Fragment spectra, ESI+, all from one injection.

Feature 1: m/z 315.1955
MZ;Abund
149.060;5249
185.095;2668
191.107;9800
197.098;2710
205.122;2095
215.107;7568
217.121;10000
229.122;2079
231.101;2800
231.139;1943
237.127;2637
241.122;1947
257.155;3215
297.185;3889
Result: Fragment formulas: 297.185 C20H25O2+, 231.101 C14H15O3+, 215.107 C14H15O2+, 191.107 C12H15O2+, 185.095 C13H13O+, 149.060 C9H9O2+. The ion is C20H27O3+. Elutes at 435 s.

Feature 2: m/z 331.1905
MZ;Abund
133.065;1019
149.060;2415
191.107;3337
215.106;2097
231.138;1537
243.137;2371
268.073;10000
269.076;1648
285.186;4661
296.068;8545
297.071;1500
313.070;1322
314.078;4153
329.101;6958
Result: Fragment formulas: 285.186 C19H25O2+, 191.107 C12H15O2+, 149.060 C9H9O2+. The ion is C20H27O4+. Much of the strong signal is not assigned to this ion. Elutes at 386 s.

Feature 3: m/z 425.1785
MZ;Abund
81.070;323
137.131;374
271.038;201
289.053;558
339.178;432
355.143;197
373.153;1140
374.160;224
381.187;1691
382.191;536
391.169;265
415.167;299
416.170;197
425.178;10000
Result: Best ion formula, uncertain: C19H30NaO9+. A better scan would help confirm this. Elutes at 294 s.

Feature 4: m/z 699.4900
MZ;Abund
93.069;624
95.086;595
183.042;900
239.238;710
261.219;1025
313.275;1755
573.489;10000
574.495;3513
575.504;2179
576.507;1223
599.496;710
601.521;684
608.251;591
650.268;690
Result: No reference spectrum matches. Formula: undetermined. Low-mass fragments fit 95.086 C7H11+. Elutes at 572 s.

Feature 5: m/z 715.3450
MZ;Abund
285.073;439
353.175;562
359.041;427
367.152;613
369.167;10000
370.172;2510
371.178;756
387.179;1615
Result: Best ion formula, uncertain: C40H52NaO10+. Elutes at 346 s.

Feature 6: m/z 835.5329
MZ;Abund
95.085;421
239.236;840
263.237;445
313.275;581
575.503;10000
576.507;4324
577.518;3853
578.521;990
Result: Assigned ions: 577.518 C37H69O4+, 575.503 C37H67O4+, 313.275 C19H37O3+, 263.237 C18H31O+, 239.236 C16H31O+, 95.085 C7H11+. Tentatively the lipid PI 34:2 (C43H79O13P, [M+H]+). Elutes at 524 s.

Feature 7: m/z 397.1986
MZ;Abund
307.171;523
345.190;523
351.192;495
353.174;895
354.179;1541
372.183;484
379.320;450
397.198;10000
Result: Best ion formula, uncertain: C22H30NaO5+. A better scan would help confirm this. Elutes at 419 s.

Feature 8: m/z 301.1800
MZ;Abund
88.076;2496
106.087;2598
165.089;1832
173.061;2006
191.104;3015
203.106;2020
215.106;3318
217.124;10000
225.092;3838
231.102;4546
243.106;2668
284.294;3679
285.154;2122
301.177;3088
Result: Fragment formulas: 231.102 C14H15O3+, 215.106 C14H15O2+, 203.106 C13H15O2+. Best ion formula, uncertain: C19H25O3+. Much of the strong signal is not assigned to this ion. Elutes at 385 s.

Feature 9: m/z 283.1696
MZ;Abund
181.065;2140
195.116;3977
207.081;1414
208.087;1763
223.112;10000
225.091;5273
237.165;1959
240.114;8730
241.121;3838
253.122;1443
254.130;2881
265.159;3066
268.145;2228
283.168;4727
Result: Fragment formulas: 225.091 C15H13O2+, 223.112 C16H15O+. [M+H]+ of C19H22O2; best candidate, uncertain: Miltirone, CC(C)C1=Cc2ccc3c(c2C(=O)C1=O)CCCC3(C)C. Likely class: Prenol lipids. Elutes at 467 s.
Candidates for C19H22O2 [M+H]+, with the chance of each: Miltirone, CC(C)C1=Cc2ccc3c(c2C(=O)C1=O)CCCC3(C)C, p=61%; other, p=39%

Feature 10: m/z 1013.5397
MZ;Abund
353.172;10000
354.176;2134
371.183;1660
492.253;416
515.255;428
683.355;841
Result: Best ion formula, uncertain: C48H87O18P2+. This ion alone may not settle the call. Elutes at 403 s.

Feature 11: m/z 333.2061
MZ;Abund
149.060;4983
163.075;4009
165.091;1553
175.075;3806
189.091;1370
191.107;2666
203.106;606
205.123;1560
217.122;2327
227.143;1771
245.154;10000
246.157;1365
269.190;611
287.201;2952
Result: Peaks explained: 287.201 C19H27O2+, 245.154 C16H21O2+, 191.107 C12H15O2+, 175.075 C11H11O2+, 163.075 C10H11O2+, 149.060 C9H9O2+. [M+H]+ of C20H28O4; best candidate, uncertain: Carnosic acid, CC(C)c1cc2c(c(O)c1O)C1(C(=O)O)CCCC(C)(C)C1CC2. Likely class: Prenol lipids. Elutes at 430 s.
Candidates for C20H28O4 [M+H]+, with the chance of each: Carnosic acid, CC(C)c1cc2c(c(O)c1O)C1(C(=O)O)CCCC(C)(C)C1CC2, p=52%; CC(C)c1cc(O)c2c(c1O)CCC1C(C)(C)CCCC21C(=O)O, p=9%; CC(C)c1cc2c(c(O)c1O)C1(OC=O)CCCC(C)(C)C1CC2, p=9%; other, p=30%

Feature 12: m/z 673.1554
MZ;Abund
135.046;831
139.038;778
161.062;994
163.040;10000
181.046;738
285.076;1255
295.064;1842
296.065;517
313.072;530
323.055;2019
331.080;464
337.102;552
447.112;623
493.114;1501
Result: Assigned ions: 323.055 C18H11O6+, 163.040 C9H7O3+. C35H29O14+; most likely C35H28O14 as [M+H]+. No structure assigned. Elutes at 312 s.
Candidates for C35H28O14 [M+H]+, with the chance of each: O=C(C=Cc1ccc(O)c(O)c1)OC(Cc1ccc(O)c2c1C(C(=O)OC=Cc1ccc(O)c(O)c1)C(c1ccc(O)c(O)c1)O2)C(=O)O (in silico), p=11%; other, p=89%

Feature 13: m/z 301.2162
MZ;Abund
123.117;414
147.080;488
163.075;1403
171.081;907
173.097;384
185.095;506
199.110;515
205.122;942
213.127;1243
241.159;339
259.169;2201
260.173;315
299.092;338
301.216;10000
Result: Fragment formulas: 259.169 C17H23O2+, 213.127 C15H17O+, 205.122 C13H17O2+, 185.095 C13H13O+, 171.081 C12H11O+, 163.075 C10H11O2+. C20H29O2+; most likely C20H28O2 as [M+H]+. No structure assigned. Elutes at 428 s.
Candidates for C20H28O2 [M+H]+, with the chance of each: Sugiol, CC(C)c1cc2c(cc1O)C1(C)CCCC(C)(C)C1CC2=O, p=18%; CC(C)c1cc2c(cc1O)C(=O)CC1C(C)(C)CCCC21C, p=9%; CC(C)c1c(O)ccc2c1CC(=O)C1C(C)(C)CCCC21C, p=8%; CC(C)c1c(O)ccc2c1CC1OCC3(C)CCCC2(C)C13, p=5%; other, p=60%

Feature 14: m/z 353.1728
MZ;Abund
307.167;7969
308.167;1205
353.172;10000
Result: C20H26NaO4+; most likely C20H26O4 as [M+Na]+. No structure assigned. Elutes at 407 s.

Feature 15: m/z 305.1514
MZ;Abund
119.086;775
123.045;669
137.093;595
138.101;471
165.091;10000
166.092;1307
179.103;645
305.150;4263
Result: [M+Na]+ of C19H22O2; best candidate, uncertain: Miltirone, CC(C)C1=Cc2ccc3c(c2C(=O)C1=O)CCCC3(C)C. This ion alone may not settle the call. Elutes at 466 s.

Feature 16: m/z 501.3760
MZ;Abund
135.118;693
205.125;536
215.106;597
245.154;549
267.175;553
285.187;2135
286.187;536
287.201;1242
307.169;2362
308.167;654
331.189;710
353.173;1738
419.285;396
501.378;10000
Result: Best ion formula, uncertain: C26H54NaO7+. This ion alone may not settle the call. Elutes at 514 s.

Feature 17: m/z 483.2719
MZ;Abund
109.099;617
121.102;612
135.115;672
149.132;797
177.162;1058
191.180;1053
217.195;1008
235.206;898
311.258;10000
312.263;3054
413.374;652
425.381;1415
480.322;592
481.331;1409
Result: Tentatively the lipid LPG 16:1 (C22H43O9P, [M+H]+). A better scan would help confirm this. Elutes at 416 s.

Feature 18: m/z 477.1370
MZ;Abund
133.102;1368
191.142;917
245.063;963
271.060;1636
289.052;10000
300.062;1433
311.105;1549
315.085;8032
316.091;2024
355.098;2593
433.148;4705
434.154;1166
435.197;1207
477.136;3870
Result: Best ion formula, uncertain: C21H26NaO11+. Elutes at 281 s.

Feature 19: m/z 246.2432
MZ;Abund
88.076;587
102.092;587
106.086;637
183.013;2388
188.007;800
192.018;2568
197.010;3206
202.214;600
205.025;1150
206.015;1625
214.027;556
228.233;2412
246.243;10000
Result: Assigned ions: 228.233 C14H30NO+, 106.086 C4H12NO2+, 102.092 C5H12NO+, 88.076 C4H10NO+. Best ion formula, uncertain: C14H32NO2+. Elutes at 304 s.

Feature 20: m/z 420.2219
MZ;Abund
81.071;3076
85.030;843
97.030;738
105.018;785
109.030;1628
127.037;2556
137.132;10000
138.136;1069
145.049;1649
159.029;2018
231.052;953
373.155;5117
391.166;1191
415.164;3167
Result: Best ion formula, uncertain: C19H34NO9+. This ion alone may not settle the call. Elutes at 294 s.

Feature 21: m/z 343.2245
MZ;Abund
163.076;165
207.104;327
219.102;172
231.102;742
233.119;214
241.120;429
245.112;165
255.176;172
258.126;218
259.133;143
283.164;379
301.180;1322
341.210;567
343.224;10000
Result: Best ion formula, uncertain: C20H32NaO3+. This ion alone may not settle the call. Elutes at 423 s.

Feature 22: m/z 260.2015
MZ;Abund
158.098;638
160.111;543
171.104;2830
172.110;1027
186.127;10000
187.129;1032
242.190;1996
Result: Peaks explained: 242.190 C17H24N+, 186.127 C13H16N+. C17H26NO+; most likely C17H25NO as [M+H]+. No structure assigned. Elutes at 347 s.

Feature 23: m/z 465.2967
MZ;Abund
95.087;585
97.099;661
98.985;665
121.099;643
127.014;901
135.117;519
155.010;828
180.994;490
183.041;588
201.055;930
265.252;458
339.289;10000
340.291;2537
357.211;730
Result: C23H46O7P+; most likely C23H45O7P as [M+H]+. No structure assigned. This ion alone may not settle the call. Elutes at 481 s.

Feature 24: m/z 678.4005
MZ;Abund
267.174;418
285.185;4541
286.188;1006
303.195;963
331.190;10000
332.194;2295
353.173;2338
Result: C40H56NO8+; most likely C20H26O4 as [2M+NH4]+. No structure assigned. This ion alone may not settle the call. Elutes at 401 s.

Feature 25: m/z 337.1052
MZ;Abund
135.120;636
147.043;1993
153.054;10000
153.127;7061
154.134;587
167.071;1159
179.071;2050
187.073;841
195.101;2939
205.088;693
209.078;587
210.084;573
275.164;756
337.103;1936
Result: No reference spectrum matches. Ranked ion formulas (unconfirmed): C18H18NaO5+ (70% of fragment height). Low-mass fragments fit 167.071 C9H11O3+, 153.127 C10H17O+. Elutes at 414 s.

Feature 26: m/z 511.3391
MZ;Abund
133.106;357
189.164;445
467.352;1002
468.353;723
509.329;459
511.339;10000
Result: Best ion formula, uncertain: C30H48NaO5+. A better scan would help confirm this. Elutes at 367 s.

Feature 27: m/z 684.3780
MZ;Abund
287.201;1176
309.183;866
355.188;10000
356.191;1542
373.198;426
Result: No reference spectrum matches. Ranked ion formulas (unconfirmed): C29H59NNaO15+ (90% of fragment height). Elutes at 434 s.

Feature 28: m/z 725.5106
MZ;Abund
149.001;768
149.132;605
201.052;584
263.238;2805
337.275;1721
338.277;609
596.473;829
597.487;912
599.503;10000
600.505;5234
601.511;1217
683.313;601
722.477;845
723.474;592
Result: Fragment formulas: 599.503 C39H67O4+, 337.275 C21H37O3+, 263.238 C18H31O+, 149.132 C11H17+. C41H74O8P+; most likely C41H73O8P as [M+H]+. No structure assigned. Elutes at 534 s.
Candidates for C41H73O8P [M+H]+, with the chance of each: CCCCCC=CCC=CCCCCCCCC(=O)OCC(COP(=O)(O)OCC)OC(=O)CCCCCCCC=CCC=CCCCCC, p=30%; CCC=CCC=CCC=CCCCCCCCCCC(=O)OC(COC(=O)CCCCCCCC=CCCCCCC)COP(=O)(O)OCC, p=9%; other, p=61%

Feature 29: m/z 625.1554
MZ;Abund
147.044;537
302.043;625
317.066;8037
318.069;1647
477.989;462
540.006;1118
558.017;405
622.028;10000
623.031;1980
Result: The ion is C31H29O14+. A better scan would help confirm this. Much of the strong signal is not assigned to this ion. Elutes at 273 s.

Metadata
Source given for the study: food metagenome
MS platform: maXis
Extract: ethanol
Method: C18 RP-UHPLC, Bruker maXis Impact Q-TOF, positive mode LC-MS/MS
Material: food and beverage
Dataset: Global Foodomics dataset 3500
